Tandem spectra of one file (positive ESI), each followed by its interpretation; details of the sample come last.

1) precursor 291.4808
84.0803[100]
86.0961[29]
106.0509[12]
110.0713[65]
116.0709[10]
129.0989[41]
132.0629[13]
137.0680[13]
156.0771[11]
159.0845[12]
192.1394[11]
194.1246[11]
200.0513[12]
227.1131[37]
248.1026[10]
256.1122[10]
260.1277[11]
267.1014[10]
Small ions: 86.0961 C5H12N+, 84.0803 C5H10N+. Often a marker: 86.0961 (leucine or isoleucine immonium), 84.0803 (lysine or pipecolate immonium); isomers are possible. It comes off at 1.0 min.

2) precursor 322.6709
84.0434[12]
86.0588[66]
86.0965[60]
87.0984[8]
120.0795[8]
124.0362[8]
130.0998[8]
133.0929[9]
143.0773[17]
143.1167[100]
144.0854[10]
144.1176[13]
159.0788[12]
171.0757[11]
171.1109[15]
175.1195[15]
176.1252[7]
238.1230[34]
Small ions: 86.0965 C5H12N+, 86.0588 C4H8NO+, 84.0434 C4H6NO+. Often a marker: 86.0965 (leucine or isoleucine immonium); isomers are possible. It comes off at 0.6 min.

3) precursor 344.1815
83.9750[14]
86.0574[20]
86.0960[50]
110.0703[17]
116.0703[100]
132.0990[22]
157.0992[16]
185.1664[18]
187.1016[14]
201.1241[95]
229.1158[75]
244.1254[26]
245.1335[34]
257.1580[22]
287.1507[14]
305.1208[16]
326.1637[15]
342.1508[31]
Likely formula C15H25N3O6 ([M+H]+, ion C15H26N3O6+). It comes off at 0.6 min.
Peaks:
- 86.0960 = C5H12N+
- 110.0703 = C5H8N3+
- 116.0703 = C5H10NO2+
- 157.0992 = C12H13+
- 201.1241 = C12H15N3+•
- 229.1158 = C10H17N2O4+
Possible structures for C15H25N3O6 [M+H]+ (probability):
- Asp-Ile-Pro, CCC(C)C(NC(=O)C(N)CC(=O)O)C(=O)N1CCCC1C(=O)O, p=10%
- Asp-Leu-Pro, CC(C)CC(NC(=O)C(N)CC(=O)O)C(=O)N1CCCC1C(=O)O, p=10%
- Glu-Val-Pro, CC(C)C(NC(=O)C(N)CCC(=O)O)C(=O)N1CCCC1C(=O)O, p=6%
- Leu-Asp-Pro, CC(C)CC(N)C(=O)NC(CC(=O)O)C(=O)N1CCCC1C(=O)O, p=5%
- none of these, p=69%

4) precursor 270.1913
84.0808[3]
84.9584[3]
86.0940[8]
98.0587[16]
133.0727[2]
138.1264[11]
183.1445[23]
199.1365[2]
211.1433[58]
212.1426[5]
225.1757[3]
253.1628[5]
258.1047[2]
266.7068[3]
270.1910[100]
Best ion formula, uncertain: C12H24N5O2+. This scan alone may not settle the call. It comes off at 0.7 min.
Peaks:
- 84.0808 = C5H10N+
- 98.0587 = C5H8NO+
- 138.1264 = C9H16N+
- 211.1433 = C11H19N2O2+
- 253.1628 = C12H21N4O2+
- 270.1910 = C12H24N5O2+ (precursor)
Possible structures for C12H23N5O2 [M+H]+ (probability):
- cyclo(L-Leu-Arg), CC(C)CC1NC(=O)C(CCCNC(=N)N)NC1=O, p=24%
- CCC(C)C1NC(=O)C(CCCNC(=N)N)NC1=O (in silico), p=3%
- none of these, p=73%

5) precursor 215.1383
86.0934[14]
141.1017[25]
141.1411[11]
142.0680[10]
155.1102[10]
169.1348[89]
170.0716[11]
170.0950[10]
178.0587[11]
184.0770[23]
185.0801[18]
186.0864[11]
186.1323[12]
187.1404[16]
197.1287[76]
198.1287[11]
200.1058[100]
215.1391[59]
Likely formula C10H18N2O3 ([M+H]+, ion C10H19N2O3+). It comes off at 0.7 min.

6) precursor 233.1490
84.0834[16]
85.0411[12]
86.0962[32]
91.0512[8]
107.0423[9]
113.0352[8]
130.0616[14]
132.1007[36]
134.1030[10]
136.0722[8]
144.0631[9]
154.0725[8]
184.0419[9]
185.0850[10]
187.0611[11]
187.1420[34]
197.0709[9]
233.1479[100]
Likely formula C10H20N2O4 ([M+H]+, ion C10H21N2O4+). It comes off at 0.6 min.

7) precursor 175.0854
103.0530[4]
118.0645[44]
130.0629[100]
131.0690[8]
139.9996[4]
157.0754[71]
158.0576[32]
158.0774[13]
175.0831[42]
Ion formula C10H11N2O+; adduct and structure open. This scan alone may not settle the call. It comes off at 0.7 min.

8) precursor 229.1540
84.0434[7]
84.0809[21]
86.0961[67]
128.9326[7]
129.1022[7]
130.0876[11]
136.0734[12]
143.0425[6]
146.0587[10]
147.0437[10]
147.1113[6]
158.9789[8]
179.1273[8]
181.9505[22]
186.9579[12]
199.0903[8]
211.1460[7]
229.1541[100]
Ion formula C11H21N2O3+; adduct and structure open. This scan alone may not settle the call. It comes off at 0.6 min.

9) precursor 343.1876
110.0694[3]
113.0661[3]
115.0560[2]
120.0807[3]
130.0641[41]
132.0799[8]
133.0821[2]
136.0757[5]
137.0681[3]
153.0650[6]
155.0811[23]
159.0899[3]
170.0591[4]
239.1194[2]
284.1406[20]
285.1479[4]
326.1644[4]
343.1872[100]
[M+H]+ of C17H22N6O2; a weak lead is NC(N)=NCCCC1NC(=O)C(Cc2c[nH]c3ccccc23)NC1=O or something close to it. It comes off at 0.9 min.
Peaks:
- 110.0694 = C5H8N3+
- 130.0641 = C9H8N+
- 132.0799 = C9H10N+
- 136.0757 = C8H10NO+
- 153.0650 = C7H9N2O2+
- 155.0811 = C7H11N2O2+
- 159.0899 = C10H11N2+
- 170.0591 = C11H8NO+
- 343.1872 = C17H23N6O2+ (precursor)
Possible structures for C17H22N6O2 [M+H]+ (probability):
- NC(N)=NCCCC1NC(=O)C(Cc2c[nH]c3ccccc23)NC1=O, p=57%
- none of these, p=43%

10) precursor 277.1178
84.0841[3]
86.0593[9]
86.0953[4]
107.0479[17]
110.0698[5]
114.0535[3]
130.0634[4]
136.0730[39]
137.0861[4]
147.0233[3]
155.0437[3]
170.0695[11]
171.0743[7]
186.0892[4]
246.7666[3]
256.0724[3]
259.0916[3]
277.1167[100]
Likely formula C14H16N2O4 ([M+H]+, ion C14H17N2O4+). It comes off at 0.8 min.
Peaks:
- 86.0593 = C4H8NO+
- 86.0953 = C5H12N+
- 107.0479 = C7H7O+
- 114.0535 = C5H8NO2+
- 130.0634 = C9H8N+
- 155.0437 = C6H7N2O3+
- 171.0743 = C7H11N2O3+
- 186.0892 = C12H12NO+
- 277.1167 = C14H17N2O4+ (precursor)
Possible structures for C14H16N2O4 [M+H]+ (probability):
- cyclo(3-Hydroxy-Pro-Tyr), O=C1NC(Cc2ccc(O)cc2)C(=O)N2CC(O)CC12, p=21%
- none of these, p=79%

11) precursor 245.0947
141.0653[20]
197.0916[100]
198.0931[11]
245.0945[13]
[M+H]+ of C10H16N2O3S; a weak lead is CSCCC1NC(=O)C2CC(O)CN2C1=O or something close to it. It comes off at 0.9 min.
Peaks:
- 141.0653 = C6H9N2O2+
- 197.0916 = C9H13N2O3+
- 245.0945 = C10H17N2O3S+ (precursor)
Possible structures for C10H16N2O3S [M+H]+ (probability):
- CSCCC1NC(=O)C2CC(O)CN2C1=O, p=60%
- none of these, p=40%

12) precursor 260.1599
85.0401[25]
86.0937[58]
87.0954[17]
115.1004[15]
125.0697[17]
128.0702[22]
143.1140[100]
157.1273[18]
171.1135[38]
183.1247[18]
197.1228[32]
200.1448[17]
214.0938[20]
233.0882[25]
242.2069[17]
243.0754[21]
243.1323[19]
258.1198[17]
Ion formula C11H22N3O4+; adduct and structure open. This scan alone may not settle the call. It comes off at 0.6 min.

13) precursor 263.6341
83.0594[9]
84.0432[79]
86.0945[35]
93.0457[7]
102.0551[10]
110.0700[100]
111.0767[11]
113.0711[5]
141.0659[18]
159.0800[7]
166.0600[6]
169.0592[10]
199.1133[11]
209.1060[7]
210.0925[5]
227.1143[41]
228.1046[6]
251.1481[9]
Not annotated. It comes off at 0.7 min.

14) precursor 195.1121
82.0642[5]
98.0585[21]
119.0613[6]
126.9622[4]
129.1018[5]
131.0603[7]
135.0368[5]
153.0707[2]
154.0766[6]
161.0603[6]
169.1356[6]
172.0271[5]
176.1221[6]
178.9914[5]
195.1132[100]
Possibly a dimer of the ion at 98.0585. Small ions: 82.0642 C5H8N+. Ranked ion formulas (unconfirmed): C10H15N2O2+ (35% of fragment height). It comes off at 0.9 min.

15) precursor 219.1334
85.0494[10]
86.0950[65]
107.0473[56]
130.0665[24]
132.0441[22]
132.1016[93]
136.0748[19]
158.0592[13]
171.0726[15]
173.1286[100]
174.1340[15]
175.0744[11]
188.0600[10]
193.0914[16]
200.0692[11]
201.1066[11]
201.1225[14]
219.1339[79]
Ion formula C9H19N2O4+; adduct and structure open. This scan alone may not settle the call. It comes off at 0.5 min.
Peaks:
- 86.0950 = C5H12N+
- 107.0473 = C7H7O+
- 132.1016 = C6H14NO2+
- 136.0748 = C8H10NO+
- 201.1225 = C9H17N2O3+
- 219.1339 = C9H19N2O4+ (precursor)

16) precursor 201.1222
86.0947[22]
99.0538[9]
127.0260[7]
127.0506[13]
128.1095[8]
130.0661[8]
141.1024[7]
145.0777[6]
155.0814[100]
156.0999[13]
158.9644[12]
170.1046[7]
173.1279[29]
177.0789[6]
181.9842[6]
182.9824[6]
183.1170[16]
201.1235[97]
Best ion formula, uncertain: C9H17N2O3+. It comes off at 0.9 min.
Peaks:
- 86.0947 = C5H12N+
- 99.0538 = C4H7N2O+
- 141.1024 = C7H13N2O+
- 155.0814 = C7H11N2O2+
- 156.0999 = C8H14NO2+
- 173.1279 = C8H17N2O2+
- 201.1235 = C9H17N2O3+ (precursor)

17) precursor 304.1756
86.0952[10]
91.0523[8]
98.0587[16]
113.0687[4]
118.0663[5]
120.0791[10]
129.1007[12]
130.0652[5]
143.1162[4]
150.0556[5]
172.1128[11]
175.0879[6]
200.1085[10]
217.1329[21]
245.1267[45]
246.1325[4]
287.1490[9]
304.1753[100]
[M+H]+ of C15H21N5O2; probably N=C(N)NCCCC1NC(=O)C(Cc2ccccc2)NC1=O or a near isomer. It comes off at 0.8 min.
Peaks:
- 86.0952 = C5H12N+
- 98.0587 = C5H8NO+
- 129.1007 = C6H13N2O+
- 130.0652 = C9H8N+
- 143.1162 = C7H15N2O+
- 217.1329 = C13H17N2O+
- 245.1267 = C14H17N2O2+
- 287.1490 = C15H19N4O2+
- 304.1753 = C15H22N5O2+ (precursor)
Possible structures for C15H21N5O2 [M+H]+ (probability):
- N=C(N)NCCCC1NC(=O)C(Cc2ccccc2)NC1=O, p=73%
- none of these, p=27%

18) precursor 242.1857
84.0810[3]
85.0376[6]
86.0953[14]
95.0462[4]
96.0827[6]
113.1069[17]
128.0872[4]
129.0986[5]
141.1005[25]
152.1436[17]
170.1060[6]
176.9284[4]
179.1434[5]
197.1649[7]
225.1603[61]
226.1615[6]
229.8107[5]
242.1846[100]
Ion formula C12H24N3O2+; adduct and structure open. This scan alone may not settle the call. It comes off at 0.6 min.

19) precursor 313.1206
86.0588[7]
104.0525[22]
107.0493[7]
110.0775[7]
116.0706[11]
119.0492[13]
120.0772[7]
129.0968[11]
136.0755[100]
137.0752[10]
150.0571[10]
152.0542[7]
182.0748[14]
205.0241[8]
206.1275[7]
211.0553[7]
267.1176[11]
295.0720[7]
Best ion formula, uncertain: C14H21N2O4S+. It comes off at 0.8 min.
Peaks:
- 86.0588 = C4H8NO+
- 104.0525 = C4H10NS+
- 107.0493 = C7H7O+
- 116.0706 = C5H10NO2+
- 119.0492 = C8H7O+
- 136.0755 = C8H10NO+
- 150.0571 = C5H12NO2S+
- 182.0748 = C10H14OS+•
Possible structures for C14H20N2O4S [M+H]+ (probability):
- Tyr-Met, CSCCC(NC(=O)C(N)Cc1ccc(O)cc1)C(=O)O, p=38%
- Methionyl-tyrosine, CSCCC(N)C(=O)NC(Cc1ccc(O)cc1)C(=O)O, p=8%
- none of these, p=54%

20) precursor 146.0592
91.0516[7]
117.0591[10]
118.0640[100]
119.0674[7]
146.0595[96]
Best ion formula, uncertain: C9H8NO+. This scan alone may not settle the call. It comes off at 0.9 min.
Peaks:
- 118.0640 = C8H8N+
- 146.0595 = C9H8NO+ (precursor)

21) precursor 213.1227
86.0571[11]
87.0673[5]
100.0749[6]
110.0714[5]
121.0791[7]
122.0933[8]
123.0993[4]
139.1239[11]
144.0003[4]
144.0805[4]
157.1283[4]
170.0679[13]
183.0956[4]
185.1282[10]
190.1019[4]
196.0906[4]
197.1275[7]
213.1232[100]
Best ion formula, uncertain: C10H17N2O3+. It comes off at 0.8 min.

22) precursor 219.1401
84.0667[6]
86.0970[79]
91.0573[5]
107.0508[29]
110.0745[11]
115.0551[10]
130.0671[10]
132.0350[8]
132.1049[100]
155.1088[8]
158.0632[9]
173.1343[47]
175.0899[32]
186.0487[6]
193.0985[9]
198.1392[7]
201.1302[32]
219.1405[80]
Precursor loses CH2O2 to 173.1343. It comes off at 0.5 min.

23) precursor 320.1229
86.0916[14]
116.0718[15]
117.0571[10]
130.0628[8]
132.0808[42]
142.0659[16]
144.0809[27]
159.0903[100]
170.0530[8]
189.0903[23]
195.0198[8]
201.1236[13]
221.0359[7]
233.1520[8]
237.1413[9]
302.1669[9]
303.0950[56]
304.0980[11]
Likely formula C15H17N3O5 ([M+H]+, ion C15H18N3O5+). Likely class: Carboxylic acids and derivatives. It comes off at 0.7 min.
Peaks:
- 117.0571 = C8H7N+•
- 132.0808 = C9H10N+
- 144.0809 = C10H10N+
- 159.0903 = C10H11N2+
- 189.0903 = C12H13O2+
- 201.1236 = C12H15N3+•
- 303.0950 = C15H15N2O5+
Possible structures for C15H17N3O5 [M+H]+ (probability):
- Tryptophyl-Aspartate, NC(Cc1c[nH]c2ccccc12)C(=O)NC(CC(=O)O)C(=O)O, p=38%
- CC(NC(=O)C(N)Cc1c[nH]c2ccccc12)(C(=O)O)C(=O)O (in silico), p=5%
- none of these, p=57%

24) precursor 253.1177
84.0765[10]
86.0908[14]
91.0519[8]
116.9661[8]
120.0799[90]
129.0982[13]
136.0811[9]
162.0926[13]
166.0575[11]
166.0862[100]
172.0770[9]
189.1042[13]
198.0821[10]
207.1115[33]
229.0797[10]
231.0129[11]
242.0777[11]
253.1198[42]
[M+H]+ of C12H16N2O4; a weak lead is Ser-phe, NC(CO)C(=O)NC(Cc1ccccc1)C(=O)O or something close to it. It comes off at 0.7 min.
Peaks:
- 166.0862 = C9H12NO2+
- 207.1115 = C11H15N2O2+
Possible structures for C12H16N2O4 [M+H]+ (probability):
- Ser-phe, NC(CO)C(=O)NC(Cc1ccccc1)C(=O)O, p=20%
- none of these, p=80%

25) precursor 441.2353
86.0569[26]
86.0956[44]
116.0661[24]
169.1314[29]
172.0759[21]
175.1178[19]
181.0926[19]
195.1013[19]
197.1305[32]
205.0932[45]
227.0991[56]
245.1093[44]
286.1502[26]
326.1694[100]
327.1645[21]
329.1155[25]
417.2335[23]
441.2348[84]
Likely formula C20H32N4O7 ([M+H]+, ion C20H33N4O7+). This scan alone may not settle the call. It comes off at 1.0 min.
Peaks:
- 86.0956 = C5H12N+
- 169.1314 = C9H17N2O+
- 175.1178 = C6H15N4O2+
- 181.0926 = C4H13N4O4+
- 195.1013 = C11H15O3+
- 197.1305 = C15H17+
- 245.1093 = C5H17N4O7+
- 286.1502 = C13H22N2O5+•
- 326.1694 = C15H24N3O5+
- 327.1645 = C14H23N4O5+
- 441.2348 = C20H33N4O7+ (precursor)

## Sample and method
Study organism: Homo sapiens
Instrument: maXis
Study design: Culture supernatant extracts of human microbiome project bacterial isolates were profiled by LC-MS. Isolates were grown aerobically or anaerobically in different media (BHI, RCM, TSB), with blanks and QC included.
Setting: anaerobic
Strain: Bacteroides caccae CL03T12C61
Method: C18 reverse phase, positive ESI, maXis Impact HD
Material: culture supernatant
Medium: brain heart infusion broth
Extract: SPE, 100% methanol elution
Project: HMP cultures full set
Accession: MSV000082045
